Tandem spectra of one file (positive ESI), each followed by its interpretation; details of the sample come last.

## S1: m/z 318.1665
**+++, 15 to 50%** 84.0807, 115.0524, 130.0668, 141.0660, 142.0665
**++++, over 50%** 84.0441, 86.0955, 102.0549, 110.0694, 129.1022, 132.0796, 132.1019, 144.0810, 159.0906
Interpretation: The ion is C13H24N3O6+. A better scan would help confirm this. Observed at 100 s.

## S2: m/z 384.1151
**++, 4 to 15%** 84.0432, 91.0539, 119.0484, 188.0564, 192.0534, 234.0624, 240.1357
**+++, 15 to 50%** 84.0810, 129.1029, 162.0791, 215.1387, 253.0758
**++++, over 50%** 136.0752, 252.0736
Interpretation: Likely S-N6-succinyladenosine, O=C(O)CC(Nc1ncnc2c1ncn2C1OC(CO)C(O)C1O)C(=O)O (C14H17N5O8, [M+H]+). Class: Purine nucleosides. Observed at 97 s.
Peak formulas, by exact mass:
- 84.0810 = C5H10N+
- 91.0539 = C7H7+
- 119.0484 = C8H7O+
- 129.1029 = C6H13N2O+
- 136.0752 = C8H10NO+
- 162.0791 = C9H10N2O+•
- 192.0534 = C9H8N2O3+•
- 234.0624 = C9H8N5O3+ (loss of C5H10O5)
- 240.1357 = C11H18N3O3+ (loss of C3N2O5)
- 252.0736 = C9H10N5O4+ (*n1cnc2c(NC(CC(=O)O)C(=O)O)ncnc21)
Ranked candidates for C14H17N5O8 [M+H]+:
- S-N6-succinyladenosine, O=C(O)CC(Nc1ncnc2c1ncn2C1OC(CO)C(O)C1O)C(=O)O (0.78)
- none of these (0.22)

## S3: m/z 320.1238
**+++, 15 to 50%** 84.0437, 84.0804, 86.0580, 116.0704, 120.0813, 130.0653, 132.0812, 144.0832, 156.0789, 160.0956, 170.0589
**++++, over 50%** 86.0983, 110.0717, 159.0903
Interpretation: C15H18N3O5+; most likely C15H17N3O5 as [M+H]+. No structure assigned. Observed at 93 s.

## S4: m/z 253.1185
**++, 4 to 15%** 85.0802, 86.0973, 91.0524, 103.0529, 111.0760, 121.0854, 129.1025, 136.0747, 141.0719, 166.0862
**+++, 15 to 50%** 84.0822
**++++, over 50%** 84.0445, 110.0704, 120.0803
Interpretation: Tentatively Ser-phe, NC(CO)C(=O)NC(Cc1ccccc1)C(=O)O or a related isomer (C12H16N2O4, [M+H]+). Class: Carboxylic acids and derivatives. Observed at 93 s.
Peak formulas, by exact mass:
- 84.0445 = C4H6NO+ (loss of C8H11NO3)
- 86.0973 = C5H12N+ (loss of C7H5NO4)
- 120.0803 = C8H10N+ (loss of C4H7NO4)
- 129.1025 = C6H13N2O+ (loss of C6H4O3)
- 166.0862 = C9H12NO2+ (loss of C3H5NO2)
Ranked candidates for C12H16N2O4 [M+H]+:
- Ser-phe, NC(CO)C(=O)NC(Cc1ccccc1)C(=O)O (0.27)
- H-Phe-Ser-OH, NC(Cc1ccccc1)C(=O)NC(CO)C(=O)O (0.05)
- none of these (0.68)

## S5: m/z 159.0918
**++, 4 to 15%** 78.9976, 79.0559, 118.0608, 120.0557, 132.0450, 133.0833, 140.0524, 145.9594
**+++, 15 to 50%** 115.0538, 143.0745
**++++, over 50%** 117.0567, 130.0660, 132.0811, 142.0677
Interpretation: C10H11N2+; most likely C10H10N2 as [M+H]+. No structure assigned. A better scan would help confirm this. Observed at 111 s.
Peak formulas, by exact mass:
- 115.0538 = C9H7+ (loss of CH4N2)
- 117.0567 = C8H7N+•
- 130.0660 = C9H8N+ (loss of CH3N)
- 132.0811 = C9H10N+ (loss of HCN)
Ranked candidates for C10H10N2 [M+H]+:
- 1,2,3,4-tetrahydropyrrolo[2,3-b]indole, c1ccc2c3c([nH]c2c1)NCC3 (0.13)
- none of these (0.87)

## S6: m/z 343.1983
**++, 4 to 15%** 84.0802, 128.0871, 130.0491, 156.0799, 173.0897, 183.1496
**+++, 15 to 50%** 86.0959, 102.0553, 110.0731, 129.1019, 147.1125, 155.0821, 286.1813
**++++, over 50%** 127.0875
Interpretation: Best ion formula, uncertain: C15H27N4O5+. A better scan would help confirm this. Observed at 109 s.
Peak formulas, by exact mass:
- 84.0802 = C5H10N+
- 86.0959 = C5H12N+
- 102.0553 = C4H8NO2+
- 127.0875 = C6H11N2O+
- 129.1019 = C6H13N2O+
- 130.0491 = C5H8NO3+
- 147.1125 = C6H15N2O2+ (loss of C9H12N2O3)
- 155.0821 = C7H11N2O2+ (loss of C8H16N2O3)
- 156.0799 = C11H10N+ (loss of C4H17N3O5)
- 183.1496 = C10H19N2O+ (loss of C5H8N2O4)

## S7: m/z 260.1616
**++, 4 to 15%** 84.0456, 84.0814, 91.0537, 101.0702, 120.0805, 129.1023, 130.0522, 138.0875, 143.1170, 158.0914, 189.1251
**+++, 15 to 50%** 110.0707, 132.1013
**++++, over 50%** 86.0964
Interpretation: C11H22N3O4+; most likely C11H21N3O4 as [M+H]+. No structure assigned. A better scan would help confirm this. Observed at 107 s.
Peak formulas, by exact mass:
- 84.0814 = C5H10N+ (loss of C6H12N2O4)
- 86.0964 = C5H12N+ (loss of C6H10N2O4)
- 91.0537 = C7H7+ (loss of C4H15N3O4)
- 101.0702 = C4H9N2O+ (loss of C7H13NO3)
- 110.0707 = C5H8N3+ (loss of C6H14O4)
- 120.0805 = C8H10N+ (loss of C3H12N2O4)
- 129.1023 = C6H13N2O+ (loss of C5H9NO3)
- 132.1013 = C6H14NO2+ (loss of C5H8N2O2)
- 138.0875 = C3H12N3O3+ (loss of C8H10O)
- 143.1170 = C7H15N2O+ (loss of C4H7NO3)
- 158.0914 = C6H12N3O2+ (loss of C5H10O2)
- 189.1251 = C11H15N3+•
Ranked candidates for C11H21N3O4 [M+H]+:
- Gly-Ala-Ile, CCC(C)C(NC(=O)C(C)NC(=O)CN)C(=O)O (0.17)
- Ala-Gly-Ile, CCC(C)C(NC(=O)CNC(=O)C(C)N)C(=O)O (0.10)
- none of these (0.73)

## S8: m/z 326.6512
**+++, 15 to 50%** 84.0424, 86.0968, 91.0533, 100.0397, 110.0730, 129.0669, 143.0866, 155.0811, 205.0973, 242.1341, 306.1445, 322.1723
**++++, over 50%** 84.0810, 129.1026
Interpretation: Small ions: 100.0397 C4H6NO2+, 91.0533 C7H7+, 86.0968 C5H12N+, 84.0810 C5H10N+. Observed at 96 s.

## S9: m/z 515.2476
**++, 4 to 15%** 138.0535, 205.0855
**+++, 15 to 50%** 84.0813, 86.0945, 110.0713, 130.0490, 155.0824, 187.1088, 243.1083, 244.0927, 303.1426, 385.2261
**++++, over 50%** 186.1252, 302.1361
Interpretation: Best ion formula, uncertain: C21H35N6O9+. A better scan would help confirm this. Observed at 95 s.
Peak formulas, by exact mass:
- 84.0813 = C5H10N+
- 110.0713 = C5H8N3+
- 130.0490 = C5H8NO3+
- 138.0535 = C5H6N4O+•
- 155.0824 = C7H11N2O2+
- 187.1088 = C8H15N2O3+
- 205.0855 = C12H13O3+
- 244.0927 = C9H14N3O5+

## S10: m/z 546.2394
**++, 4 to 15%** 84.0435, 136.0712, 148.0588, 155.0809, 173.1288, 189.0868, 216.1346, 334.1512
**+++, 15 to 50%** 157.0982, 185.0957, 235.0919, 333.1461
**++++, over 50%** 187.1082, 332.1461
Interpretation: Best ion formula, uncertain: C22H36N5O11+. A better scan would help confirm this. Observed at 90 s.
Peak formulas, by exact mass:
- 84.0435 = C4H6NO+
- 136.0712 = C3H10N3O3+
- 155.0809 = C7H11N2O2+
- 173.1288 = C8H17N2O2+
- 185.0957 = C13H13O+
- 187.1082 = C8H15N2O3+
- 189.0868 = C7H13N2O4+
- 216.1346 = C9H18N3O3+
- 235.0919 = C8H15N2O6+
- 332.1461 = C13H22N3O7+
- 333.1461 = C17H21N2O5+

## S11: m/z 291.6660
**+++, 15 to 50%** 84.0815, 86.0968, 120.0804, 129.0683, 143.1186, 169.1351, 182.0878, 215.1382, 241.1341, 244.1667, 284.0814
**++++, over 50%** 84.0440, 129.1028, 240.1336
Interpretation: Small ions: 86.0968 C5H12N+, 84.0815 C5H10N+, 84.0440 C4H6NO+. Observed at 108 s.

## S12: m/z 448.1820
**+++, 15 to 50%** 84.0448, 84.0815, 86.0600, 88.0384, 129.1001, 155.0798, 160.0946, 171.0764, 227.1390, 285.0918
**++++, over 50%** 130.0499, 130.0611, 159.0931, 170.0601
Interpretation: Best ion formula, uncertain: C20H26N5O7+. A better scan would help confirm this. Observed at 106 s.
Peak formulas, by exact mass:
- 84.0448 = C4H6NO+
- 84.0815 = C5H10N+
- 86.0600 = C4H8NO+
- 88.0384 = C3H6NO2+
- 130.0499 = C5H8NO3+
- 130.0611 = C4H8N3O2+
- 155.0798 = C5H9N5O+•
- 170.0601 = C11H8NO+
- 171.0764 = C7H11N2O3+
- 227.1390 = C11H19N2O3+
Ranked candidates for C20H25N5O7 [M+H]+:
- NC(=O)CCC(NC(=O)C(CC(=O)O)NC(=O)C(N)Cc1c[nH]c2ccccc12)C(=O)O (0.16)
- NC(=O)CC(NC(=O)C(CCC(=O)O)NC(=O)C(N)Cc1c[nH]c2ccccc12)C(=O)O (0.07)
- NC(=O)CCC(NC(=O)C(Cc1c[nH]c2ccccc12)NC(=O)C(N)CC(=O)O)C(=O)O (0.03)
- none of these (0.74)

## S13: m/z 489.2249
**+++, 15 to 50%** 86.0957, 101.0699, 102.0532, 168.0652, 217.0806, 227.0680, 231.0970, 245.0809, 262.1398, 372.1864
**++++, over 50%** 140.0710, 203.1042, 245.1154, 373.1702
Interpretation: Possibly a dimer of the ion at 245.1154. Small ions: 140.0710 C7H10NO2+, 86.0957 C5H12N+. Observed at 102 s.

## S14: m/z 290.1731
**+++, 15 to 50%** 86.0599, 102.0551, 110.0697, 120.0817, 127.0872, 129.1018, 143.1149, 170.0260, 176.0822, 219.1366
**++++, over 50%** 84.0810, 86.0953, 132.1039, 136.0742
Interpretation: [M+Na]+ of C15H25NO3; best candidate, uncertain: Butaxamine, COc1ccc(OC)c(C(O)C(C)NC(C)(C)C)c1. Observed at 100 s.

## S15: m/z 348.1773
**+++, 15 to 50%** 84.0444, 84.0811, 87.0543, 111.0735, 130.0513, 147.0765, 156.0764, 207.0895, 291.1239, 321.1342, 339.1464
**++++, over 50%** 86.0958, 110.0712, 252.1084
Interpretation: Small ions: 156.0764 C6H10N3O2+, 147.0765 C5H11N2O3+, 87.0543 C3H7N2O+, 86.0958 C5H12N+, 84.0811 C5H10N+, 84.0444 C4H6NO+. Candidate ion formulas, none certain: C14H26N3O7+, score 0.08. Observed at 95 s.

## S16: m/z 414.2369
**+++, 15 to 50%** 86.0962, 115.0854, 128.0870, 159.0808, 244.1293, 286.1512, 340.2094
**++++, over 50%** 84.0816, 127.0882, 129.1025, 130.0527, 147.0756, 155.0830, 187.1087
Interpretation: Best ion formula, uncertain: C18H32N5O6+. A better scan would help confirm this. Observed at 98 s.
Peak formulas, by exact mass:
- 84.0816 = C5H10N+
- 86.0962 = C5H12N+
- 129.1025 = C6H13N2O+
- 130.0527 = C8H6N2+•
- 147.0756 = C5H11N2O3+
- 159.0808 = C11H11O+
- 187.1087 = C8H15N2O3+
- 244.1293 = C10H18N3O4+ (loss of C8H14N2O2)
- 286.1512 = C11H20N5O4+ (loss of C7H12O2)
- 340.2094 = C16H28N4O4+•

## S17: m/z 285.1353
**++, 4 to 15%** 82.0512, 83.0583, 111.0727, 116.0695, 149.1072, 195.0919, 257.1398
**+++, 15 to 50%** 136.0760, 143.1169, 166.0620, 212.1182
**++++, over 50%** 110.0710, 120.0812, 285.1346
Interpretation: Tentatively CYCLO(-HIS-PHE), O=C1NC(Cc2cnc[nH]2)C(=O)NC1Cc1ccccc1 or a related isomer (C15H16N4O2, [M+H]+). Class: Carboxylic acids and derivatives. Observed at 105 s.
Peak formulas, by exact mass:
- 110.0710 = C5H8N3+ (loss of C10H9NO2)
- 120.0812 = C8H10N+ (loss of C7H7N3O2)
- 136.0760 = C8H10NO+ (loss of C7H7N3O)
- 149.1072 = C9H13N2+ (loss of C6H4N2O2)
- 166.0620 = C7H8N3O2+ (loss of C8H9N)
- 195.0919 = C13H11N2+ (loss of C2H6N2O2)
- 212.1182 = C13H14N3+ (loss of C2H3NO2)
- 257.1398 = C14H17N4O+ (loss of CO)
- 285.1346 = C15H17N4O2+ precursor
Ranked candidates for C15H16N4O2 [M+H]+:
- CYCLO(-HIS-PHE), O=C1NC(Cc2cnc[nH]2)C(=O)NC1Cc1ccccc1 (0.58)
- none of these (0.42)

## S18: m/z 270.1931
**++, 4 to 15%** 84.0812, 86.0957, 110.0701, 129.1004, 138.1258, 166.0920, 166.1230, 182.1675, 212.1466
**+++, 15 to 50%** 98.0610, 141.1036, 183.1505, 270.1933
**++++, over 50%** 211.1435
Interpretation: Best ion formula, uncertain: C12H24N5O2+. A better scan would help confirm this. Observed at 95 s.
Peak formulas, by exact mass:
- 84.0812 = C5H10N+ (loss of C7H14N4O2)
- 86.0957 = C5H12N+ (loss of C7H12N4O2)
- 98.0610 = C5H8NO+ (loss of C7H16N4O)
- 166.1230 = C10H16NO+ (loss of C2H8N4O)
- 211.1435 = C11H19N2O2+ (loss of CH5N3)
- 270.1933 = C12H24N5O2+ precursor
Ranked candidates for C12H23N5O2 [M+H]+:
- cyclo(L-Leu-Arg), CC(C)CC1NC(=O)C(CCCNC(=N)N)NC1=O (0.25)
- CCC(C)C1NC(=O)C(CCCNC(=N)N)NC1=O (in silico) (0.03)
- none of these (0.72)

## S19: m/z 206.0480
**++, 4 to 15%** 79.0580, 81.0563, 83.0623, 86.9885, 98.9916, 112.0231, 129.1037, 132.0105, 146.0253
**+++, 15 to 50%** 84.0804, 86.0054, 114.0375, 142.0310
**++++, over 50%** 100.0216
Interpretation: C7H12NO4S+; most likely C7H11NO4S as [M+H]+. No structure assigned. Class: Carboxylic acids and derivatives. Observed at 99 s.
Peak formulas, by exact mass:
- 84.0804 = C5H10N+ (loss of C2H2O4S)
- 86.0054 = C3H4NS+ (loss of C4H8O4)
- 100.0216 = C4H6NS+ (loss of C3H6O4)
- 114.0375 = C5H8NS+ (loss of C2H4O4)
- 132.0105 = C4H6NO2S+ (loss of C3H6O2)

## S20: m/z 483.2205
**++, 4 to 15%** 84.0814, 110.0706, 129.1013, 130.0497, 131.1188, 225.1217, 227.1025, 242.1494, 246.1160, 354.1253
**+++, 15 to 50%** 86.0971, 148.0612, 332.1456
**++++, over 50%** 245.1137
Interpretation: Small ions: 131.1188 C6H15N2O+, 130.0497 C5H8NO3+, 110.0706 C5H8N3+, 86.0971 C5H12N+, 84.0814 C5H10N+. Observed at 97 s.

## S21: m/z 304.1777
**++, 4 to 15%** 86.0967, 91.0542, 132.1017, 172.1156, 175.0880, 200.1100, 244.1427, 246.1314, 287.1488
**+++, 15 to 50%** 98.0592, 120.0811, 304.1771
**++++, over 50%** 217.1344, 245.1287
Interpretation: Likely N=C(N)NCCCC1NC(=O)C(Cc2ccccc2)NC1=O or a close isomer (C15H21N5O2, [M+H]+). Class: Carboxylic acids and derivatives. Observed at 108 s.
Peak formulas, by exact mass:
- 86.0967 = C5H12N+
- 91.0542 = C7H7+
- 98.0592 = C5H8NO+
- 120.0811 = C8H10N+ (loss of C7H12N4O2)
- 132.1017 = C6H14NO2+ (loss of C9H8N4)
- 217.1344 = C13H17N2O+ (loss of C2H5N3O)
- 245.1287 = C14H17N2O2+ (loss of CH5N3)
- 287.1488 = C15H19N4O2+ (loss of NH3)
- 304.1771 = C15H22N5O2+ precursor
Ranked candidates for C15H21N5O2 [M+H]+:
- N=C(N)NCCCC1NC(=O)C(Cc2ccccc2)NC1=O (0.74)
- none of these (0.26)

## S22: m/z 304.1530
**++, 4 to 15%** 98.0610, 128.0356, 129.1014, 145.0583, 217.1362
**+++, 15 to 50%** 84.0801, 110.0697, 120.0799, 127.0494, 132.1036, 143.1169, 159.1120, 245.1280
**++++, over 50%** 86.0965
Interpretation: Best ion formula, uncertain: C17H22NO4+. A better scan would help confirm this. Observed at 105 s.

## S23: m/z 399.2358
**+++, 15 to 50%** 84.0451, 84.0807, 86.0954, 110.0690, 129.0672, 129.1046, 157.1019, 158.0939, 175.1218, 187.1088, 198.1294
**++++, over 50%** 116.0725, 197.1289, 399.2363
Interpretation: Tentatively Pyroglutamylisoleucylarginine, CCC(C)C(NC(=O)C1CCC(=O)N1)C(=O)NC(CCCN=C(N)N)C(=O)O or a related isomer (C17H30N6O5, [M+H]+). Observed at 108 s.
Peak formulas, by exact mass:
- 84.0451 = C4H6NO+
- 84.0807 = C5H10N+
- 86.0954 = C5H12N+
- 157.1019 = C12H13+
- 187.1088 = C8H15N2O3+
- 197.1289 = C10H17N2O2+
- 399.2363 = C17H31N6O5+ precursor

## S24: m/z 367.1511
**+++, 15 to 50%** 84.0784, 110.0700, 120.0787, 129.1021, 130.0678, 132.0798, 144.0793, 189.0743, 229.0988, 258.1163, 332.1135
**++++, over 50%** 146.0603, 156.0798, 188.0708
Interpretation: Tentatively 1-beta-D-Glucopyranosyl-L-tryptophan, NC(Cc1cn(C2OC(CO)C(O)C(O)C2O)c2ccccc12)C(=O)O or a related isomer (C17H22N2O7, [M+H]+). Observed at 105 s.
Peak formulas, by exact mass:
- 129.1021 = C6H13N2O+
- 132.0798 = C9H10N+
- 146.0603 = C9H8NO+
- 156.0798 = C11H10N+
- 188.0708 = C11H10NO2+ (loss of C6H13NO5)
- 332.1135 = C17H18NO6+ (loss of H2O + NH3)
Ranked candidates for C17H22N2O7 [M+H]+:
- 1-beta-D-Glucopyranosyl-L-tryptophan, NC(Cc1cn(C2OC(CO)C(O)C(O)C2O)c2ccccc12)C(=O)O (0.45)
- none of these (0.55)

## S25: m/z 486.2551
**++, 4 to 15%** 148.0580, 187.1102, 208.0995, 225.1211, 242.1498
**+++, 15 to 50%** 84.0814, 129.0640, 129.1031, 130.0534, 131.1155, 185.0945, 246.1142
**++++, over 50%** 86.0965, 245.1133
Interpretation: Best ion formula, uncertain: C21H36N5O8+. A better scan would help confirm this. Observed at 93 s.
Peak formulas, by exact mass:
- 84.0814 = C5H10N+
- 86.0965 = C5H12N+
- 129.1031 = C6H13N2O+
- 130.0534 = C8H6N2+•
- 185.0945 = C11H11N3+•
- 187.1102 = C11H13N3+•
- 208.0995 = C14H12N2+•
- 242.1498 = C11H20N3O3+
- 245.1133 = C10H17N2O5+

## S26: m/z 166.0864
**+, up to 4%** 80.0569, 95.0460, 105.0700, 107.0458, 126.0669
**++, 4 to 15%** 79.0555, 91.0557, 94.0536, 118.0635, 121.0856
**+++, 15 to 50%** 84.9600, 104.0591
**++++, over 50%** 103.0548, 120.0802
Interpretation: Likely Phenylalanine, NC(Cc1ccccc1)C(=O)O (C9H11NO2, [M+H]+). Class: Carboxylic acids and derivatives. A better scan would help confirm this. Observed at 102 s.
Peak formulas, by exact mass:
- 103.0548 = C8H7+ (loss of CH5NO2)
- 120.0802 = C8H10N+ phenylalanine immonium
Ranked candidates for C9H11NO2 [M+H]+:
- Phenylalanine, NC(Cc1ccccc1)C(=O)O (0.85)
- none of these (0.15)

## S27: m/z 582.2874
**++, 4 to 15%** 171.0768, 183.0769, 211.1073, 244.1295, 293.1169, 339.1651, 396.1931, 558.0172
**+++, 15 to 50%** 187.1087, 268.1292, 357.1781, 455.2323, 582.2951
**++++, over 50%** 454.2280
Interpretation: Best ion formula, uncertain: C25H40N7O9+. A better scan would help confirm this. Observed at 93 s.
Peak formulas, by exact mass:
- 171.0768 = C7H11N2O3+
- 183.0769 = C8H11N2O3+
- 187.1087 = C8H15N2O3+
- 211.1073 = C10H15N2O3+
- 293.1169 = C19H17O3+
Ranked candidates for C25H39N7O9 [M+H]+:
- CC(N)C(=O)NCC(=O)N1CCCC1C(=O)N1CC(O)CC1C(=O)NCC(=O)N1CCCC1C(=O)NC(C)C(=O)O (in silico) (0.10)
- none of these (0.90)

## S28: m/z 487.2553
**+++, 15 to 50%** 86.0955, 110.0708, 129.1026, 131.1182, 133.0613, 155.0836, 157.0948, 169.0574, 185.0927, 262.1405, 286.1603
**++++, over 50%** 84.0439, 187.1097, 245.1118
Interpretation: Best ion formula, uncertain: C25H35N4O6+. The call may need more than this one scan. Observed at 90 s.
Peak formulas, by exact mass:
- 84.0439 = C4H6NO+
- 86.0955 = C5H12N+
- 110.0708 = C5H8N3+
- 129.1026 = C6H13N2O+
- 131.1182 = C6H15N2O+
- 133.0613 = C4H9N2O3+
- 185.0927 = C8H13N2O3+
- 187.1097 = C11H13N3+•
- 245.1118 = C10H17N2O5+
- 262.1405 = C10H20N3O5+

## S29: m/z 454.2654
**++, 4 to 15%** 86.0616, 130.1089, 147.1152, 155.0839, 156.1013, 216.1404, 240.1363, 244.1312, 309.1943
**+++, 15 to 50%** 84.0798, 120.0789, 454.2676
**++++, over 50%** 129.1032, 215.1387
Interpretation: C21H36N5O6+; most likely C21H35N5O6 as [M+H]+. No structure assigned. A better scan would help confirm this. Observed at 103 s.
Peak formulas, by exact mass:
- 129.1032 = C6H13N2O+
- 156.1013 = C8H14NO2+
- 215.1387 = C10H19N2O3+
- 454.2676 = C21H36N5O6+ precursor
Ranked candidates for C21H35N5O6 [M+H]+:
- CC(C)C(NC(=O)C1CCCN1C(=O)C(CCCCN)NC(=O)C1CCC(=O)N1)C(=O)O (in silico) (0.16)
- none of these (0.84)

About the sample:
Instrument: maXis
Strain: Propionibacterium acnes HL043PA1
Run type: medium control
Extract: methanol
Method: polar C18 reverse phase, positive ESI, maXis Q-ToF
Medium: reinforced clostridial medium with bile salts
Time: 72 h anaerobic incubation
Data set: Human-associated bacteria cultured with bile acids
